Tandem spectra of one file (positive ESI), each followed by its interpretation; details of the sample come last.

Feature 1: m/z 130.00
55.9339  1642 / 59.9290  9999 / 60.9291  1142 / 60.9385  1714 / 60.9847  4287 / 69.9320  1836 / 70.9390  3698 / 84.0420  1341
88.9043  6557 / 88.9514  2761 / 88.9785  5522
Likely inorganic or metal-containing ion. Elutes at 1162 s.

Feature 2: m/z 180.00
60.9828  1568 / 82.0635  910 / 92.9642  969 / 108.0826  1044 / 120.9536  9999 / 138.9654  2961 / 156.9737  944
Likely inorganic or metal-containing ion. Elutes at 1162 s.

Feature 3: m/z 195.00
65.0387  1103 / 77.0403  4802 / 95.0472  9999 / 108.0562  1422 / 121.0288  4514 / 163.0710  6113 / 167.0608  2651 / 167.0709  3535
Likely inorganic or metal-containing ion. This scan alone may not settle the call. Elutes at 1162 s.

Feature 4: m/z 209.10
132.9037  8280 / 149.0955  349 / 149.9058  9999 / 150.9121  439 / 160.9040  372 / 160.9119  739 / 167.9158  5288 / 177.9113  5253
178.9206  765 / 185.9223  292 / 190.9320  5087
Likely inorganic or metal-containing ion. The spectrum may be mixed. Elutes at 1162 s.

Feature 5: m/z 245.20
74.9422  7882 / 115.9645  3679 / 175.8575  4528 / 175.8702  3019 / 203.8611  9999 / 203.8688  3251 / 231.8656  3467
Likely inorganic or metal-containing ion. This scan alone may not settle the call. Elutes at 1163 s.

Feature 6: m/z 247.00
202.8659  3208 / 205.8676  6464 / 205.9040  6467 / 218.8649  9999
Likely inorganic or metal-containing ion. This scan alone may not settle the call. Elutes at 1163 s.

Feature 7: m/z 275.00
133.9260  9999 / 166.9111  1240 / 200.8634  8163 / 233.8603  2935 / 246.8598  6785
Likely inorganic or metal-containing ion. This scan alone may not settle the call. Elutes at 1163 s.

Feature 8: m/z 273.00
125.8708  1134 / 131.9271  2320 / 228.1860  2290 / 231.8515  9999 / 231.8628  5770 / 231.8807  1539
Likely inorganic or metal-containing ion. Elutes at 1163 s.

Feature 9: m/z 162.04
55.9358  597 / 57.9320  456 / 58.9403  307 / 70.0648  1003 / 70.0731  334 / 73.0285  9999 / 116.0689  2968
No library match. No confident formula. Small ions: 73.0285 C3H5O2+. Elutes at 1163 s.

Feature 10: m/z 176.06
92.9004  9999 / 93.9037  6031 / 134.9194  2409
Likely inorganic or metal-containing ion. This scan alone may not settle the call. Elutes at 1163 s.

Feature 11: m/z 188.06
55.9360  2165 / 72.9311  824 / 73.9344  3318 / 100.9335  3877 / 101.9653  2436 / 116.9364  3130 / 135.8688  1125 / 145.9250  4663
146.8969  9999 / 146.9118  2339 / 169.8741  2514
Likely inorganic or metal-containing ion. This scan alone may not settle the call. Elutes at 1163 s.

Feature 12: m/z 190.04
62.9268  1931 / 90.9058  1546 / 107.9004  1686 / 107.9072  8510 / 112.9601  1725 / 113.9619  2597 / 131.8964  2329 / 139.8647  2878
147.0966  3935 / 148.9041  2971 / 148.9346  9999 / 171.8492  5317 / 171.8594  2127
Likely inorganic or metal-containing ion. This scan alone may not settle the call. Elutes at 1163 s.

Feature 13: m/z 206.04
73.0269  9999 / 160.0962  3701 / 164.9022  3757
Likely inorganic or metal-containing ion. This scan alone may not settle the call. Elutes at 1163 s.

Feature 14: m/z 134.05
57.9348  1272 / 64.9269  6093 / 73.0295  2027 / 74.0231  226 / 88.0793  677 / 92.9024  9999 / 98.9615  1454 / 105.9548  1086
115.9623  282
Likely inorganic or metal-containing ion. Elutes at 1164 s.

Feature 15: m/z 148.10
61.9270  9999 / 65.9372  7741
Likely inorganic or metal-containing ion. This scan alone may not settle the call. Elutes at 1164 s.

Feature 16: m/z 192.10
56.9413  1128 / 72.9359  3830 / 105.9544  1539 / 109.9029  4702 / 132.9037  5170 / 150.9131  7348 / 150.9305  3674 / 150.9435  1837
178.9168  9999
Likely inorganic or metal-containing ion. Elutes at 1164 s.

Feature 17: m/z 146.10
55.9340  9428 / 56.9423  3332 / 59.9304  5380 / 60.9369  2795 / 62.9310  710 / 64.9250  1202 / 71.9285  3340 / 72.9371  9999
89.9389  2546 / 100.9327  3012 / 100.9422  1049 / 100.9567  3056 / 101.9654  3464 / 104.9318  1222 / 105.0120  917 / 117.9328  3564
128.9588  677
Likely inorganic or metal-containing ion. Elutes at 1164 s.

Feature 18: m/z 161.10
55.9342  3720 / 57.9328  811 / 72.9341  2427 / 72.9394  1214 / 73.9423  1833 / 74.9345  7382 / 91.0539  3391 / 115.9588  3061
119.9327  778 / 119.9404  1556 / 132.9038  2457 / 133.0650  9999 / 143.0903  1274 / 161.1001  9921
Likely inorganic or metal-containing ion. This scan alone may not settle the call. Elutes at 1164 s.

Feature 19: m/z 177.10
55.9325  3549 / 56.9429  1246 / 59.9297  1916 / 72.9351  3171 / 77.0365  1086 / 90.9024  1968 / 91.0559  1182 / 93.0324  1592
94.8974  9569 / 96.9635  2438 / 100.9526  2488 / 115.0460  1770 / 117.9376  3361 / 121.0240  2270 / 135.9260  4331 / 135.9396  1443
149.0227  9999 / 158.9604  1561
Likely inorganic or metal-containing ion. This scan alone may not settle the call. Elutes at 1164 s.

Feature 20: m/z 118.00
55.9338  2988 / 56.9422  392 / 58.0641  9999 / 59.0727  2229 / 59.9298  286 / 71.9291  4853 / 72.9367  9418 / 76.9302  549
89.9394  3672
Likely inorganic or metal-containing ion. Elutes at 1164 s.

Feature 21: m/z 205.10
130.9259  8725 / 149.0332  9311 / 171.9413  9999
Likely inorganic or metal-containing ion. This scan alone may not settle the call. Elutes at 1165 s.

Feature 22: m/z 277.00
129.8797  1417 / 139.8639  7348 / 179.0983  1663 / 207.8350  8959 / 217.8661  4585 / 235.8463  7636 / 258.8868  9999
Likely inorganic or metal-containing ion. This scan alone may not settle the call. Elutes at 1165 s.

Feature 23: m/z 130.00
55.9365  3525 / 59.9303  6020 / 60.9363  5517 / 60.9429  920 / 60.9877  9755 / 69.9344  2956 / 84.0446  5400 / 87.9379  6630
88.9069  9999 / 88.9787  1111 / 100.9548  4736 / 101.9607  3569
Likely inorganic or metal-containing ion. Elutes at 1165 s.

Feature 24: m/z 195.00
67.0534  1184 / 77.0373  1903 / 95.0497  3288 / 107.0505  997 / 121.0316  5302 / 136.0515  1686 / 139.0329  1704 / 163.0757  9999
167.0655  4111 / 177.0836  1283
Likely inorganic or metal-containing ion. This scan alone may not settle the call. Elutes at 1165 s.

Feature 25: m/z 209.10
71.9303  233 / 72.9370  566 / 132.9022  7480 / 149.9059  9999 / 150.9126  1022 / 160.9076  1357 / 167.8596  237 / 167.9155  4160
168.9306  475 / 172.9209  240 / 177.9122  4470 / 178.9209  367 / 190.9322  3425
Likely inorganic or metal-containing ion. Elutes at 1165 s.

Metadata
Organism or sample type: Mus musculus
Acquired on: ABI Sciex 5600 TripleTOF
Sample: genotype: wild type; treatment: none (chow diet); material: serum; chromatography: Reversed phase; ACQUITY UPLC BEH C18 (100 x 2.1mm,1.7um)
Dataset: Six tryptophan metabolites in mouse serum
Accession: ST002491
